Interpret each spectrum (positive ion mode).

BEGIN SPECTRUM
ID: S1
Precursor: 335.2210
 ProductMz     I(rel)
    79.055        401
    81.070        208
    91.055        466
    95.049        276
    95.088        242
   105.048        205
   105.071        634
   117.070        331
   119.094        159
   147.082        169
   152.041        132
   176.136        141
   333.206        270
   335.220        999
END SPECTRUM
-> Low-mass fragments fit 95.088 C7H11+. No formula scored well. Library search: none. Observed at 189 s.

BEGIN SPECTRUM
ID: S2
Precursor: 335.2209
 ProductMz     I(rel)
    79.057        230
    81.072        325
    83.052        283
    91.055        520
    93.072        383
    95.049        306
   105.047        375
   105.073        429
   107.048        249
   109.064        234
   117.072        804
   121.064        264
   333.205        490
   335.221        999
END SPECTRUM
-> Low-mass fragments fit 93.072 C7H9+, 91.055 C7H7+, 81.072 C6H9+, 79.057 C6H7+. No formula scored well. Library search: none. Observed at 190 s.

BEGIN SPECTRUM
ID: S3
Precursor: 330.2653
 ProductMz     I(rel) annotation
    79.057        988    C6H7+
    81.072        999    C6H9+
    83.088        881   C6H11+
    91.055        501    C7H7+
    93.072        844    C7H9+
    95.088        453   C7H11+
    97.099        442
   103.057        280
   105.073        586
   119.085        350   C9H11+
   135.084        258
   171.106        306
   277.215        358
   278.227        265
END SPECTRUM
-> Ion formula probably C18H36NO4+. Observed at 191 s.

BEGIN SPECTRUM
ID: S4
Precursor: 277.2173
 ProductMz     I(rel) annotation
    79.056        947    C6H7+
    81.072        705    C6H9+
    91.055        930    C7H7+
    93.071        971    C7H9+
    95.051        384   C6H7O+
    95.085        512   C7H11+
   105.048        999
   105.072        702    C8H9+
   107.085        629
   109.062        183
   119.087        228   C9H11+
   131.088        252  C10H11+
   141.070        204   C11H9+
   145.102        363  C11H13+
END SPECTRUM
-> The ion is C18H29O2+. Observed at 192 s.

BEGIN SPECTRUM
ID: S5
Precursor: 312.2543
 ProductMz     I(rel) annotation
    79.055        917    C6H7+
    81.034        230   C5H5O+
    81.072        999    C6H9+
    91.056        547    C7H7+
    93.072        727    C7H9+
    95.087        552   C7H11+
    97.069        317
    97.105        278
   105.045        574
   105.072        320    C8H9+
   107.088        233
   108.046        375  C6H6NO+
   109.102        426   C8H13+
   156.079        402
END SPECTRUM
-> The ion is C18H34NO3+. A better scan would help confirm this. Observed at 193 s.

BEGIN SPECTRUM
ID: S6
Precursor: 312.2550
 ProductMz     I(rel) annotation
    79.056        434    C6H7+
    81.073        999
    83.087        494   C6H11+
    91.055        585    C7H7+
    92.053        289
    93.071        883    C7H9+
    95.050        414   C6H7O+
    95.087        296   C7H11+
   105.047        349
   105.071        264    C8H9+
   109.105        768
   119.087        301   C9H11+
   179.146        309 C12H19O+
   277.218        304 C18H29O2+ (loss of H2O + NH3)
END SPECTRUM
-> Ion formula probably C18H34NO3+. A better scan would help confirm this. Observed at 194 s.
Ranked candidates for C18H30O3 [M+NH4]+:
  7-(5-heptylfuran-2-yl)heptanoic acid, CCCCCCCc1ccc(CCCCCCC(=O)O)o1 (0.06)
  8-(5-hexylfuran-2-yl)octanoic acid, CCCCCCc1ccc(CCCCCCCC(=O)O)o1 (0.04)
  not listed (0.90)

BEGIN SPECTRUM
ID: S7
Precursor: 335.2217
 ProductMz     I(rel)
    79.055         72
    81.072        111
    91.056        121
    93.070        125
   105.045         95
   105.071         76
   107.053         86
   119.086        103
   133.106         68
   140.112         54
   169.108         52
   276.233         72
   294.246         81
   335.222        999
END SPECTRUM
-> The ion is C20H31O4+. Observed at 195 s.

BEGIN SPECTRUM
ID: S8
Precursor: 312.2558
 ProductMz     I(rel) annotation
    79.057        583    C6H7+
    81.072        999    C6H9+
    83.089        556
    91.058        295
    93.070        546    C7H9+
   105.047        171
   107.087        276   C8H11+
   109.103        260   C8H13+
   110.106        128
   155.108        249 C9H15O2+
   156.076        206
   156.112        142
   277.216        157
   295.228        146 C18H31O3+ (loss of NH3)
END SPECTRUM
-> Ion formula probably C18H34NO3+. Observed at 195 s.

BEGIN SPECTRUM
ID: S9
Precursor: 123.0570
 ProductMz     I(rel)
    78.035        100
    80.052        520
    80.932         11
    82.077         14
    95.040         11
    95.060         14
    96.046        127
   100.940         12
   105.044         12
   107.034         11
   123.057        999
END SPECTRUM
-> Precursor loses HCN to 96.046, HNCO to 80.052. Low-mass fragments fit 80.052 C5H6N+, 78.035 C5H4N+. No formula scored well. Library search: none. Observed at 199 s.

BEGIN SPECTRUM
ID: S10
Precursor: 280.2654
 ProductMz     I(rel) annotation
    79.057        278
    81.073        999
    83.086        297   C6H11+
    91.055        371    C7H7+
    93.071        389    C7H9+
    95.087        660   C7H11+
    97.066        215   C6H9O+
   105.071        285    C8H9+
   107.086        153   C8H11+
   109.100        153
   137.096        141
   147.122        155
   245.231        152 C18H29+ (loss of H2O + NH3)
   263.241        261 C18H31O+ (loss of NH3)
END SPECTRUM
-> The ion is C18H34NO+. Observed at 200 s.

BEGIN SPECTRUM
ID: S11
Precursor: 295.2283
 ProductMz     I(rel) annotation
    79.056        711    C6H7+
    81.036        214   C5H5O+
    81.071        817    C6H9+
    91.054        367    C7H7+
    93.073        271
    95.050        318   C6H7O+
    95.088        226
   105.072        278    C8H9+
   107.053        233
   117.068        183
   119.085        221
   121.067        443   C8H9O+
   133.102        240  C10H13+
   293.213        999
END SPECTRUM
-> Ion C18H31O3+, likely [M+H]+ of C18H30O3; structure open. Observed at 200 s.
Ranked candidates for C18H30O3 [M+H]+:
  8-(5-hexylfuran-2-yl)octanoic acid, CCCCCCc1ccc(CCCCCCCC(=O)O)o1 (0.07)
  colneleic acid, CCCCCC=CC=COC=CCCCCCCC(=O)O (0.03)
  not listed (0.90)

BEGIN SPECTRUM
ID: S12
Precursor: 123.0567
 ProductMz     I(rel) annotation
    78.036        199 C5H4N+ (loss of CH3NO)
    79.043         46
    80.052        543 C5H6N+ (loss of HNCO)
    96.045         89 C5H6NO+ (loss of HCN)
   106.030         43 C6H4NO+ (loss of NH3)
   123.057        999 C6H7N2O+ (precursor)
END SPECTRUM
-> Tentatively Nicotinamide, NC(=O)c1cccnc1 (C6H6N2O, [M+H]+). A better scan would help confirm this. Observed at 201 s.
Ranked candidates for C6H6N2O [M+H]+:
  Nicotinamide, NC(=O)c1cccnc1 (0.69)
  not listed (0.31)

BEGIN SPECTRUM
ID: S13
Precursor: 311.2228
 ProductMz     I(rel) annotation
    79.056        247    C6H7+
    81.073        315
    83.053         96
    83.088        164
    91.056        185    C7H7+
    93.071        200    C7H9+
    95.088        129
   105.047        104
   107.091         74
   121.068        121   C8H9O+
   275.204        100 C18H27O2+ (loss of 2 H2O)
   293.212        999 C18H29O3+ (loss of H2O)
   294.216        209
   295.223         72
END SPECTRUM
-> Ion C18H31O4+, likely [M+H]+ of C18H30O4; structure open. Observed at 203 s.

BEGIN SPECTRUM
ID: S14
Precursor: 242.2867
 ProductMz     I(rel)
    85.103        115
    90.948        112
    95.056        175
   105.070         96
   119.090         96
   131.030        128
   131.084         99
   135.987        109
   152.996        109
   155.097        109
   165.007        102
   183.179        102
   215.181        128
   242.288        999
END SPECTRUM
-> Ion formula probably C16H36N+. A better scan would help confirm this. Observed at 204 s.

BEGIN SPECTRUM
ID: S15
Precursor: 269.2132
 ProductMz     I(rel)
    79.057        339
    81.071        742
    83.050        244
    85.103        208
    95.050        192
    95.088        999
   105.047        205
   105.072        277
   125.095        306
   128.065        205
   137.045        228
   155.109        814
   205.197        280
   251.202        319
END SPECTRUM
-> Low-mass fragments fit 85.103 C6H13+, 81.071 C6H9+, 79.057 C6H7+. No formula scored well. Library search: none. Observed at 205 s.

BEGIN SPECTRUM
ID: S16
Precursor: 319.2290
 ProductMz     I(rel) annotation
    79.055        722    C6H7+
    81.071        489    C6H9+
    91.055        727    C7H7+
    93.074        999
    95.051        494   C6H7O+
   105.050        451
   105.070        592    C8H9+
   107.086        597   C8H11+
   109.103        369   C8H13+
   117.070        461    C9H9+
   121.067        293   C8H9O+
   145.103        483  C11H13+
   147.104        331 C7H15O3+
   303.234        467
END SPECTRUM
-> Ion formula probably C20H31O3+. Observed at 205 s.

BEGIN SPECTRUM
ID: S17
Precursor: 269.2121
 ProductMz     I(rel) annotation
    77.039        146    C6H5+
    79.055        281    C6H7+
    81.069        636    C6H9+
    83.049        112   C5H7O+
    91.056        174    C7H7+
   105.070        210    C8H9+
   107.087        126   C8H11+
   124.085        105
   125.099        146  C8H13O+
   137.052        151
   146.994        160
   155.108        999 C9H15O2+
   223.152        110
   235.213        110
END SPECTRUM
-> Ion formula probably C16H29O3+. Observed at 206 s.

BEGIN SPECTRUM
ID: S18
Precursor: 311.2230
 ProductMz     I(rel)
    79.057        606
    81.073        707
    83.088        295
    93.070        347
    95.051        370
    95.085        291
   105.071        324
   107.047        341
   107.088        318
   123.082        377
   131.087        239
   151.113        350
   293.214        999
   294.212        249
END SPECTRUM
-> Precursor loses H2O to 293.214. Low-mass fragments fit 107.088 C8H11+. No formula scored well. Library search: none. Observed at 208 s.

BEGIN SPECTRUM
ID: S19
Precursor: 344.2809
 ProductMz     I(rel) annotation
    79.057        999    C6H7+
    81.072        747    C6H9+
    91.055        624    C7H7+
    93.072        634    C7H9+
    95.050        198   C6H7O+
    95.087        696   C7H11+
    97.103        379   C7H13+
   105.071        873    C8H9+
   107.087        283   C8H11+
   117.071        525    C9H9+
   119.088        262   C9H11+
   125.096        365  C8H13O+
   133.104        402
   161.098        242 C11H13O+
END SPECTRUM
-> Ion C19H38NO4+, likely [M+NH4]+ of C19H34O4; structure open. Observed at 208 s.

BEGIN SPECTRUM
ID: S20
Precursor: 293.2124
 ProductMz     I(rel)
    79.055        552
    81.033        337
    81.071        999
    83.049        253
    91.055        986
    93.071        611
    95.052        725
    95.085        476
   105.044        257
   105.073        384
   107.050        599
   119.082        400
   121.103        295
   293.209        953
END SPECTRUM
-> Low-mass fragments fit 121.103 C9H13+, 93.071 C7H9+, 81.071 C6H9+, 79.055 C6H7+. No formula scored well. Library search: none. Observed at 209 s.

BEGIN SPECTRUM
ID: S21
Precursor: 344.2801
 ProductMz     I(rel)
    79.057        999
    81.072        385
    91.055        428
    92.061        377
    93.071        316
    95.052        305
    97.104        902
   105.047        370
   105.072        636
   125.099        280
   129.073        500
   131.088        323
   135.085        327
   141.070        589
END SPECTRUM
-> Ion formula probably C19H38NO4+. A better scan would help confirm this. Observed at 209 s.

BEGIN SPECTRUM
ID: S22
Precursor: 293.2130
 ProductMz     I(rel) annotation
    79.056        999    C6H7+
    81.069        148
    83.054        179
    91.056        570    C7H7+
    93.072        402    C7H9+
    95.087        139   C7H11+
   105.048        486
   105.069        179    C8H9+
   107.053        279
   121.071        135
   167.152        104
   190.049         95
   233.160        110
   293.214        862 C18H29O3+ (precursor)
END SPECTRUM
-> Ion formula probably C18H29O3+. Observed at 210 s.

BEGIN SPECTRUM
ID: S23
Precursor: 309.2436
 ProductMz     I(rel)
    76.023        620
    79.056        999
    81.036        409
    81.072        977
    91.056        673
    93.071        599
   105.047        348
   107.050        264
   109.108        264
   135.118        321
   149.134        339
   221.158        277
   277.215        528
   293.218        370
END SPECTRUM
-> Ion formula probably C19H33O3+. Observed at 213 s.

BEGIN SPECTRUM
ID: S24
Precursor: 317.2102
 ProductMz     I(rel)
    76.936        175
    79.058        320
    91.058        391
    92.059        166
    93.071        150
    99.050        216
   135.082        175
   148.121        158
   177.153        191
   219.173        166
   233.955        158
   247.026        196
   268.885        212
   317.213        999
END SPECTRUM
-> The ion is C20H29O3+. A better scan would help confirm this. Observed at 213 s.

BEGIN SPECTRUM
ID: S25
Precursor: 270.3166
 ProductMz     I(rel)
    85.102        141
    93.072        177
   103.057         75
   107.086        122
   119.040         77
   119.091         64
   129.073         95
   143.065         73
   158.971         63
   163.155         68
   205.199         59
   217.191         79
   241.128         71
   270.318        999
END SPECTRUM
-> Ion formula probably C18H40N+. Observed at 215 s.

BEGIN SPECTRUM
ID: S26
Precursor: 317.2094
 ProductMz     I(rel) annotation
    79.056         84    C6H7+
    81.072        267    C6H9+
    93.072         76    C7H9+
    95.087         74   C7H11+
    97.065         74   C6H9O+
   105.045        136
   105.071        144    C8H9+
   117.073         73
   118.082         73
   119.086         83   C9H11+
   131.084         56
   135.088         61
   165.133         55
   317.210        999 C18H30NaO3+ (precursor)
END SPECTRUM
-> Ion formula probably C18H30NaO3+. This ion alone may not settle the call. Observed at 216 s.

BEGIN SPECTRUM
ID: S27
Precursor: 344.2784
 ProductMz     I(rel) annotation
    77.043        253
    79.056        807    C6H7+
    81.069        519    C6H9+
    83.049        333   C5H7O+
    83.090        234
    91.055        999    C7H7+
    93.072        797    C7H9+
    95.087        336   C7H11+
   105.072        624    C8H9+
   107.086        496   C8H11+
   117.070        346    C9H9+
   157.102        263  C12H13+
   161.100        234
   178.078        256
END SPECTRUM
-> Ion C19H38NO4+, likely [M+NH4]+ of C19H34O4; structure open. Observed at 217 s.

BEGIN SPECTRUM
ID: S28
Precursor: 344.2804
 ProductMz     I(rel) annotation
    79.055        753    C6H7+
    81.071        999    C6H9+
    83.088        280   C6H11+
    91.055        938    C7H7+
    93.070        681    C7H9+
    95.052        232
    95.086        259   C7H11+
   105.071        438    C8H9+
   107.084        363
   115.055        235    C9H7+
   117.073        339
   119.087        259   C9H11+
   157.104        312  C12H13+
   163.111        227
END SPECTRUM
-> Ion formula probably C19H38NO4+. Observed at 219 s.

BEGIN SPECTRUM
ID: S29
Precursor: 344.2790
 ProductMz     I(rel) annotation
    79.057        564
    81.036        442
    81.071        769    C6H9+
    91.057        999    C7H7+
    93.073        639
    95.049        490   C6H7O+
    95.086        561   C7H11+
   107.087        357   C8H11+
   109.104        193   C8H13+
   112.114        178  C7H14N+
   135.117        200  C10H15+
   147.103        252 C7H15O3+
   160.107        282
   244.204        412
END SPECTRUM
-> Ion formula probably C19H38NO4+. Observed at 220 s.

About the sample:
Species: Mus musculus
Instrument: maXis
Material: heart tissue
Health: uninfected control
Project: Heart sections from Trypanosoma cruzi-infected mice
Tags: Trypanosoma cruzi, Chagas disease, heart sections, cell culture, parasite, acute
